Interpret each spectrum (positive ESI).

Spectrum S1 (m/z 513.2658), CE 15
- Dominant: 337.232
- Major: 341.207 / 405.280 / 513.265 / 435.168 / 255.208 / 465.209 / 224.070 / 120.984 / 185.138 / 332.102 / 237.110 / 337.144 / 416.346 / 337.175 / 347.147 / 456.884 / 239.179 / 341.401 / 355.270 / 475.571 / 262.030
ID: Ion formula probably C24H42NaO10+. This scan alone may not settle the call. Eluted at 439 s.

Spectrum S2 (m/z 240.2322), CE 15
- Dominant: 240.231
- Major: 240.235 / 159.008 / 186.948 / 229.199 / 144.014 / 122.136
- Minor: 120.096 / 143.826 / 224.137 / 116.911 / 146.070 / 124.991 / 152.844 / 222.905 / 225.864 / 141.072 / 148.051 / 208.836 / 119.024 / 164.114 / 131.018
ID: Ion formula C15H30NO+; adduct and structure open. This scan alone may not settle the call. Some main peaks are unassigned, so the spectrum may be mixed. Eluted at 441 s.

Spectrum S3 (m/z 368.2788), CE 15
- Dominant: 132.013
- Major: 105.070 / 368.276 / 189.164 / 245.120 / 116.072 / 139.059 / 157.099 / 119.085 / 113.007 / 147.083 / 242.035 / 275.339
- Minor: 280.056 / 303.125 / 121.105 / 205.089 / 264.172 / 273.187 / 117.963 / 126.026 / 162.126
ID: Ion formula probably C21H38NO4+. Some main peaks are unassigned, so the spectrum may be mixed. Eluted at 442 s.

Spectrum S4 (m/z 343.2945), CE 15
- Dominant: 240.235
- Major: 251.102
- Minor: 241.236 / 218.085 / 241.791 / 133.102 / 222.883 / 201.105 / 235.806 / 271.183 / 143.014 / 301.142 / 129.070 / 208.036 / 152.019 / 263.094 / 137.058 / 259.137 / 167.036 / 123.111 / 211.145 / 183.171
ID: Ion formula probably C19H39N2O3+. Some main peaks are unassigned, so the spectrum may be mixed. Eluted at 442 s.

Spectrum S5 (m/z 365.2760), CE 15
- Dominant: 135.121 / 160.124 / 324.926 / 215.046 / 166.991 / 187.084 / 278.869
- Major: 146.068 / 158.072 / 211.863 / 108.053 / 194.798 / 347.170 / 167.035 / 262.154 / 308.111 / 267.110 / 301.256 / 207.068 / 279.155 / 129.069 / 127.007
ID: Ion formula probably C19H38N2NaO3+. Another ion of the same compound would help confirm this. Some main peaks are unassigned, so the spectrum may be mixed. Eluted at 443 s.

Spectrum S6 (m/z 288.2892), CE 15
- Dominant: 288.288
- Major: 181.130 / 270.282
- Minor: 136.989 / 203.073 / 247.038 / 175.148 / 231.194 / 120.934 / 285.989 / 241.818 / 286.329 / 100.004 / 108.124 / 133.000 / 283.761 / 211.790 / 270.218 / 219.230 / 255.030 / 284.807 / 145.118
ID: Ion formula probably C17H38NO2+. This scan alone may not settle the call. Eluted at 445 s.

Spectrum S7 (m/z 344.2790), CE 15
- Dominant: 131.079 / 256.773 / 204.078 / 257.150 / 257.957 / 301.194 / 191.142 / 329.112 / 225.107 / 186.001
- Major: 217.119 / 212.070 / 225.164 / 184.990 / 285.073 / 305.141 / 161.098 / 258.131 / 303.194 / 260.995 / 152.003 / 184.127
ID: Ion formula probably C19H38NO4+. This scan alone may not settle the call. Some main peaks are unassigned, so the spectrum may be mixed. Eluted at 446 s.

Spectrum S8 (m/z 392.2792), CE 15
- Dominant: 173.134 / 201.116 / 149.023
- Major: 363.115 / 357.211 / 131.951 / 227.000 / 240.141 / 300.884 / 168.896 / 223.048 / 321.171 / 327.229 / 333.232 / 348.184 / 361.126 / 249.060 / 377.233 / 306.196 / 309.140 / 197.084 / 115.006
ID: Ion formula probably C23H38NO4+. Some main peaks are unassigned, so the spectrum may be mixed. Eluted at 448 s.

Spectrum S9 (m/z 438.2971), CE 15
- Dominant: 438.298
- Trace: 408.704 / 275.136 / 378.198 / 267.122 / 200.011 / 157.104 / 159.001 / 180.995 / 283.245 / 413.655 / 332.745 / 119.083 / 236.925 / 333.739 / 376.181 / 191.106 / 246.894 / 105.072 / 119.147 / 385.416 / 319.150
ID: Ion formula C26H41NNaO3+; adduct and structure open. Another ion of the same compound would help confirm this. Eluted at 450 s.

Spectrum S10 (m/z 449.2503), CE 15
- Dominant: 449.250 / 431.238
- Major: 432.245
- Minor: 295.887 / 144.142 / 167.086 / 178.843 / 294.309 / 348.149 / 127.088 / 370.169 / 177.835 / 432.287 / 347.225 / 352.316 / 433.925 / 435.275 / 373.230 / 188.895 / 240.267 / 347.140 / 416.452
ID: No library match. Formula: undetermined. Neutral losses: H2O to 431.238. Small ions: 127.088 C6H11N2O+. Eluted at 453 s.

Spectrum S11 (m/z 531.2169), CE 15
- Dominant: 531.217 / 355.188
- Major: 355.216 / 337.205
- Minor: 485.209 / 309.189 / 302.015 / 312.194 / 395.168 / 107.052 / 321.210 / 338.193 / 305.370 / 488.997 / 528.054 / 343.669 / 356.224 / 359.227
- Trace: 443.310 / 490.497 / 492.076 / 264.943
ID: Likely formula C26H36O10 ([M+Na]+, ion C26H36NaO10+). This scan alone may not settle the call. Eluted at 453 s.
Peaks: m/z 531.217 C26H36NaO10+ precursor; m/z 355.188 C20H28NaO4+; m/z 309.189 C14H29O7+

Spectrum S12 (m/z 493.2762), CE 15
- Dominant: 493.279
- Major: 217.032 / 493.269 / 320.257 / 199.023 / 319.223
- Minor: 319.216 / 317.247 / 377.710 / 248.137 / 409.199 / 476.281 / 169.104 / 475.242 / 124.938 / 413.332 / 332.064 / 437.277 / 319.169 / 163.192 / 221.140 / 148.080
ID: Ion formula probably C25H42NaO8+. Eluted at 455 s.

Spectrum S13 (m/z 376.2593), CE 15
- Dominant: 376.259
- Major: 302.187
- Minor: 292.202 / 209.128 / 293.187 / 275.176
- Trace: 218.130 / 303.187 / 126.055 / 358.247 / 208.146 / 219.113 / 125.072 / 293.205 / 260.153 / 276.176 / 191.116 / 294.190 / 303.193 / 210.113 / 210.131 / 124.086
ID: Tentatively CC(C)(C)C(=O)Nc1cc(NC(=O)C(C)(C)C)cc(NC(=O)C(C)(C)C)c1 (C21H33N3O3, [M+H]+). Class: Benzene and substituted derivatives. Eluted at 458 s.
Candidates for C21H33N3O3 [M+H]+, with the chance of each: CC(C)(C)C(=O)Nc1cc(NC(=O)C(C)(C)C)cc(NC(=O)C(C)(C)C)c1 0.70; other 0.30
Peaks: m/z 376.259 C21H34N3O3+ precursor; m/z 358.247 C21H32N3O2+ loss of H2O; m/z 303.193 C19H27O3+ loss of C2H7N3; m/z 302.187 C17H24N3O2+ loss of C4H10O; m/z 293.187 C16H25N2O3+ loss of C5H9N; m/z 292.202 C16H26N3O2+ loss of C5H8O; m/z 276.176 C20H22N+; m/z 275.176 C16H23N2O2+; m/z 219.113 C12H15N2O2+; m/z 218.130 C12H16N3O+; m/z 210.113 C11H16NO3+; m/z 209.128 C11H17N2O2+; m/z 208.146 C11H18N3O+; m/z 126.055 C6H8NO2+; m/z 125.072 C6H9N2O+; m/z 124.086 C6H10N3+

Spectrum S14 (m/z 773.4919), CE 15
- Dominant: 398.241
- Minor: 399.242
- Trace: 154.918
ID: Tentatively CC(C)(C)C(=O)Nc1cc(NC(=O)C(C)(C)C)cc(NC(=O)C(C)(C)C)c1 (C21H33N3O3, [2M+Na]+). Class: Benzene and substituted derivatives. Another ion of the same compound would help confirm this. Eluted at 459 s.

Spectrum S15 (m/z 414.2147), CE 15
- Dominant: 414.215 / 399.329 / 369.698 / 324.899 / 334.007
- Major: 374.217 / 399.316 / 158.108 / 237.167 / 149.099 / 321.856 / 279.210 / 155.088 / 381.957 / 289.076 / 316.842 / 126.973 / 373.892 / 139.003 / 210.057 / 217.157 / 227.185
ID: Ion formula C21H33KN3O3+; adduct and structure open. Another ion of the same compound would help confirm this. Some main peaks are unassigned, so the spectrum may be mixed. Eluted at 459 s.

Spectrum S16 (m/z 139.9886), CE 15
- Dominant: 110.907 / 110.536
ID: Reads as inorganic or metal-containing ion. This scan alone may not settle the call. The spectrum may be mixed. Eluted at 462 s.

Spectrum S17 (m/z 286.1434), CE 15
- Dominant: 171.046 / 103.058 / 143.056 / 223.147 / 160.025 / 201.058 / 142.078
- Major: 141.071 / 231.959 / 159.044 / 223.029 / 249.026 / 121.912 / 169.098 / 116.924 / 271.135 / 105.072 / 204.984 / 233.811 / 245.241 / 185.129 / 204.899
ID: Ion formula probably C17H20NO3+. Some main peaks are unassigned, so the spectrum may be mixed. Eluted at 463 s.

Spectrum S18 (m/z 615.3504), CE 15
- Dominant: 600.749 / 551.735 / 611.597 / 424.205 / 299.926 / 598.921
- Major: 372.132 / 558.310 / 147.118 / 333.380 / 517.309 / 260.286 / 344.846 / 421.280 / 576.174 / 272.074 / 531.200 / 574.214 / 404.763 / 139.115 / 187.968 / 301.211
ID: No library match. Formula: undetermined. Small ions: 147.118 C11H15+. Eluted at 463 s.

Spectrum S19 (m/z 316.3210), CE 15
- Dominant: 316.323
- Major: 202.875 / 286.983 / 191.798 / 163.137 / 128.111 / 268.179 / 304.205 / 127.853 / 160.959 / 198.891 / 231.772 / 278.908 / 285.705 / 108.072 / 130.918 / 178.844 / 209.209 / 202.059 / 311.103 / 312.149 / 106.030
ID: Ion formula probably C19H42NO2+. This scan alone may not settle the call. Some main peaks are unassigned, so the spectrum may be mixed. Eluted at 465 s.

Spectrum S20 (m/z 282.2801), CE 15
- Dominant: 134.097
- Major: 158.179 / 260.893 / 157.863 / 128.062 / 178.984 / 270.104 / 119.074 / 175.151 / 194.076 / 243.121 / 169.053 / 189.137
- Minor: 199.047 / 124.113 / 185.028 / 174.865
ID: Ion formula probably C18H36NO+. This scan alone may not settle the call. Some main peaks are unassigned, so the spectrum may be mixed. Eluted at 466 s.

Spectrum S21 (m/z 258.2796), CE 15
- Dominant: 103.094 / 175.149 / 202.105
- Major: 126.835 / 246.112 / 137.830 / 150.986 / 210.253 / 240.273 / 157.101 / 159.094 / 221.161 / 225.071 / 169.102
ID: Ion formula probably C16H36NO+. This scan alone may not settle the call. Some main peaks are unassigned, so the spectrum may be mixed. Eluted at 470 s.

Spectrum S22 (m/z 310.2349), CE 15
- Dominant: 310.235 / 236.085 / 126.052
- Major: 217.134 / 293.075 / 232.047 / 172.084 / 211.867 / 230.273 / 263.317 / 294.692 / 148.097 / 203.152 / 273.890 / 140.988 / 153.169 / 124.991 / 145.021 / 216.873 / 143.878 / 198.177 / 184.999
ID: Ion formula probably C16H33NNaO3+. Another ion of the same compound would help confirm this. Some main peaks are unassigned, so the spectrum may be mixed. Eluted at 477 s.

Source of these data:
Acquired on: Waters SYNAPT G2-S
